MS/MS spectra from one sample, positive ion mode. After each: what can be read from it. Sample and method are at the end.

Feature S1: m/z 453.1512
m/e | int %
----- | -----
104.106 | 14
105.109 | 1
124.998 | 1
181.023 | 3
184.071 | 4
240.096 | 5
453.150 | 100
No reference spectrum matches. No confident formula. RT = 16.7 min

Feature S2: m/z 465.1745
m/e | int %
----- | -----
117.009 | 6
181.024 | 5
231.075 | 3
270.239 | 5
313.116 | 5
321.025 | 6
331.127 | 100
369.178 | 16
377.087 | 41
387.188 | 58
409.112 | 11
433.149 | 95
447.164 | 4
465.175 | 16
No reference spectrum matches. Ranked ion formulas (unconfirmed): C17H30N4O9P+ (score 0.10, explains 97%). Precursor loses CH4O to 433.149, C4H8 to 409.112. RT = 17.0 min

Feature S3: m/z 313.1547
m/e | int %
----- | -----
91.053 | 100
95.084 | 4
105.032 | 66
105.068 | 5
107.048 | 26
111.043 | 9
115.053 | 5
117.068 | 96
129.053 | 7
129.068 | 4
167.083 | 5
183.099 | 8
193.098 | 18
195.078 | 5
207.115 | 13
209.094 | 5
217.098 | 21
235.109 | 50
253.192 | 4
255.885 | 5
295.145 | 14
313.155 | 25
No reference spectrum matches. No confident formula. Precursor loses H2O to 295.145, C6H6 to 235.109. RT = 17.0 min

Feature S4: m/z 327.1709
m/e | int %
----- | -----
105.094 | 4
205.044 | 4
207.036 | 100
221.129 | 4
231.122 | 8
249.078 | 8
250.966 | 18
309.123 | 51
Ion formula probably C19H23N2O3+. A better scan would help confirm this. Much of the strong signal is not assigned to this ion. RT = 17.3 min

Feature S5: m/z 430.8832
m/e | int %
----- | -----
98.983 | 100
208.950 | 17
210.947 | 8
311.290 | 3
Reads as inorganic or metal-containing ion. RT = 17.8 min

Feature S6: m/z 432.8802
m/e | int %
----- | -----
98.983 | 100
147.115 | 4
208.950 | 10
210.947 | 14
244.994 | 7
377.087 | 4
Reads as inorganic or metal-containing ion. RT = 18.0 min

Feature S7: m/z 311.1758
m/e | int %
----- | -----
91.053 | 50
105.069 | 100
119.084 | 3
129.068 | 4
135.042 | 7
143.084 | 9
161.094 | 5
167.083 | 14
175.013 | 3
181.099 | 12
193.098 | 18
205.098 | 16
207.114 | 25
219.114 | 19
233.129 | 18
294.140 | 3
Ion formula probably C19H23N2O2+. A better scan would help confirm this. RT = 18.2 min

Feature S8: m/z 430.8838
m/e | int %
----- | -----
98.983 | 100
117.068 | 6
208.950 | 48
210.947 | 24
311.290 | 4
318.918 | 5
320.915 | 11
Reads as inorganic or metal-containing ion. RT = 19.0 min

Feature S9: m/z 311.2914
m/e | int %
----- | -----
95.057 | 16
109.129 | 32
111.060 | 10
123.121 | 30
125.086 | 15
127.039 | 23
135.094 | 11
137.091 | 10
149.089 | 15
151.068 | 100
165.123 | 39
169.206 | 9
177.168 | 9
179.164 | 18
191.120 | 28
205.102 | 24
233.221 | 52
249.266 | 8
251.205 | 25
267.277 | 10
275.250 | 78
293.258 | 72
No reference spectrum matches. No confident formula. RT = 19.3 min

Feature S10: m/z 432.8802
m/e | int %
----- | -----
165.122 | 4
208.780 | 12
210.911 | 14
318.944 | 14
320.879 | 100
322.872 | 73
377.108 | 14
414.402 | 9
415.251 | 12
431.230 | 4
Reads as inorganic or metal-containing ion. A better scan would help confirm this. RT = 19.8 min

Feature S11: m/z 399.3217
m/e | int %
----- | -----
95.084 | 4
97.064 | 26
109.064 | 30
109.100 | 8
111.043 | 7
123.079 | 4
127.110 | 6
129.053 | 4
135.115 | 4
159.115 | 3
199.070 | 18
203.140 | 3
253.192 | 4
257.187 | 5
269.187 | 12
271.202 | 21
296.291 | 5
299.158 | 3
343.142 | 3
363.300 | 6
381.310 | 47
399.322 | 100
Ion formula probably C22H43N2O4+. This spectrum alone may not be enough to confirm it. RT = 20.0 min

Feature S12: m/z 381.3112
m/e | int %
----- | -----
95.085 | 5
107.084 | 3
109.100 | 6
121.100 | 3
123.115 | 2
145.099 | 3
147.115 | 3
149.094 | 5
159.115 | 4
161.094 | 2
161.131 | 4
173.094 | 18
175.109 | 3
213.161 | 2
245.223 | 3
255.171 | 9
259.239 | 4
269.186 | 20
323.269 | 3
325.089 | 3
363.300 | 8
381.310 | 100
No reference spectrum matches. No confident formula. Precursor loses H2O to 363.300. RT = 20.0 min

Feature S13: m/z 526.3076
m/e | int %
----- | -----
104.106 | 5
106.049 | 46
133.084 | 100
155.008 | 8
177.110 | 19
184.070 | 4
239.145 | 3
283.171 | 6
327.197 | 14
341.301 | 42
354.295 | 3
Ion formula probably C33H40N3O3+. A better scan would help confirm this. RT = 20.5 min.
Annotated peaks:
- 104.106 C5H14NO+

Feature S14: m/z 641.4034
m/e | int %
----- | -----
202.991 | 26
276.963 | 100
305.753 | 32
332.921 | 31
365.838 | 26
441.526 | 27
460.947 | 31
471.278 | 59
Ion formula probably C36H58NaO8+. A better scan would help confirm this. RT = 22.3 min

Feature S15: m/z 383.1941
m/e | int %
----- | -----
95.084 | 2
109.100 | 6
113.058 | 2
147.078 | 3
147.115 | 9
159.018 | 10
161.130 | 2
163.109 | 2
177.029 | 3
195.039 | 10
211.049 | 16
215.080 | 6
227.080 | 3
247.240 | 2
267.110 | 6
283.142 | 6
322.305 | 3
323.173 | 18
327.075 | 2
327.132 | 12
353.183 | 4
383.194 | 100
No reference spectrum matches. No confident formula. Precursor loses CH2O to 353.183, C4H8 to 327.132, C2H4O2 to 323.173. RT = 22.5 min

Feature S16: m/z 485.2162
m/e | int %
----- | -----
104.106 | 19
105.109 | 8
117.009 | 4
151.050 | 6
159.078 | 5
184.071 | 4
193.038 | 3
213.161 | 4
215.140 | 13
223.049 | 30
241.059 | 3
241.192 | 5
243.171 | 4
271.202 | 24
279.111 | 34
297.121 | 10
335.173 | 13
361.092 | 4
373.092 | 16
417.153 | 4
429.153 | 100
Ion formula probably C25H34NaO8+. A better scan would help confirm this. RT = 22.7 min.
Annotated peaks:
- 159.078 C9H12NaO+
- 215.140 C13H20NaO+
- 243.171 C15H24NaO+
- 271.202 C17H28NaO+
- 429.153 C21H26NaO8+ (C4H8 lost)

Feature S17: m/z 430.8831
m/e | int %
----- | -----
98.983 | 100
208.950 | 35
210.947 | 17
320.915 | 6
Reads as inorganic or metal-containing ion. RT = 24.0 min

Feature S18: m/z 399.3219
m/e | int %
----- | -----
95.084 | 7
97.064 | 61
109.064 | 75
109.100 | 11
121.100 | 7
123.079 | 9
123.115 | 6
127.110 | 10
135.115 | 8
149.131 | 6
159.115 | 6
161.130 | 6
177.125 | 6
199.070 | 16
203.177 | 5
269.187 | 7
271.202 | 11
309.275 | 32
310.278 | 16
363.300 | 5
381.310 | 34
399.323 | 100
Ion formula probably C22H43N2O4+. This spectrum alone may not be enough to confirm it. RT = 24.1 min

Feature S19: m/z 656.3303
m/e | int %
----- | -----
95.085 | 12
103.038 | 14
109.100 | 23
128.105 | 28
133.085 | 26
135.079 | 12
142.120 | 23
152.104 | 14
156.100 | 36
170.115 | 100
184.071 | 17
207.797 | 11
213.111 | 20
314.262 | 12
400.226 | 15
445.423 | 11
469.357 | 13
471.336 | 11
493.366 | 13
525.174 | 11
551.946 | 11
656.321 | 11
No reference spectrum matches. No confident formula. Small ions: 103.038 C4H7O3+, 95.085 C7H11+. RT = 24.2 min

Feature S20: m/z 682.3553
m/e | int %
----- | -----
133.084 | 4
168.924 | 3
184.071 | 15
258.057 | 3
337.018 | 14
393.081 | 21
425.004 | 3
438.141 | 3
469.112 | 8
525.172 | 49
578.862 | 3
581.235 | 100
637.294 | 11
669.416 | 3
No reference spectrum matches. Ranked ion formulas (unconfirmed): C33H52N3O12+ (score 0.09, explains 80%). RT = 24.4 min

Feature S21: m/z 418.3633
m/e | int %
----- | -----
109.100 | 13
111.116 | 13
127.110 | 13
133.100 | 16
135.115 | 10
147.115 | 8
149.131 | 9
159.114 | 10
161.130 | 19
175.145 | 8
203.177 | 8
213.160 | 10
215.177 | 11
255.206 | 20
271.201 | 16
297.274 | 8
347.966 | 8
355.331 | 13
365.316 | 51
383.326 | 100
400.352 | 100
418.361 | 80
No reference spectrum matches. Ranked ion formulas (unconfirmed): C22H48N3O4+ (score 0.89, explains 48%). Top candidate: [M+H]+ of C22H47N3O4. Assuming C22H48N3O4+: main product ions: 400.352 C22H46N3O3+, 383.326 C22H43N2O3+, 365.316 C22H41N2O2+, 355.331 C21H43N2O2+, 215.177 C11H23N2O2+, 213.160 C11H21N2O2+. Precursor loses H2O to 400.352, H2O + NH3 to 383.326. RT = 24.7 min

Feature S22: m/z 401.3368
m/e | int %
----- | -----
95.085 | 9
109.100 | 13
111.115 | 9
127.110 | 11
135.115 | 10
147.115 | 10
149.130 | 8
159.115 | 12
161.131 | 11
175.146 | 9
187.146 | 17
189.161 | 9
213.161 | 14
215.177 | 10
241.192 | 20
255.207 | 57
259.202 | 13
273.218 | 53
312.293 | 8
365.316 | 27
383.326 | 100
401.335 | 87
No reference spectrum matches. Ranked ion formulas (unconfirmed): C22H45N2O4+ (score 0.88, explains 50%). Top candidate: [M+H]+ of C22H44N2O4. Assuming C22H45N2O4+: fragments: 383.326 C22H43N2O3+, 365.316 C22H41N2O2+, 273.218 C14H29N2O3+, 259.202 C13H27N2O3+, 255.207 C14H27N2O2+, 241.192 C13H25N2O2+, 213.161 C11H21N2O2+, 95.085 C7H11+. Precursor loses H2O to 383.326, 2 H2O to 365.316. RT = 24.8 min

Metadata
Sample origin: Homo sapiens
MS platform: LTQ Orbitrap Velos
Sample: material: cultured lung cells, lipid extract; treatment: mock infection; extract: MPLEx chloroform/methanol, organic phase (lipids); time: 48 h; strain: Calu-3; method: lipidomics LC-MS/MS, positive mode, C18 column, LTQ Orbitrap Velos
Project: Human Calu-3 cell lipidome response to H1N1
